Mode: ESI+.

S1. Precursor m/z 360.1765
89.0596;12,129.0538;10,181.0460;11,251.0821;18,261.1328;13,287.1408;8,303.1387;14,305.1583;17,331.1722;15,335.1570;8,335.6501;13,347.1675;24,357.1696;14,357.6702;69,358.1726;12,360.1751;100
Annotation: Ion formula probably C24H23FNO+. This scan alone may not settle the call. RT = 3.4 min

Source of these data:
Source: Leptospira
MS platform: maXis
Strain: Paris
Medium: medium with vitamin B12
Method: C18 LC-MS/MS positive mode, maXis
Study: Leptospira-media-test
Tags: Leptospira media
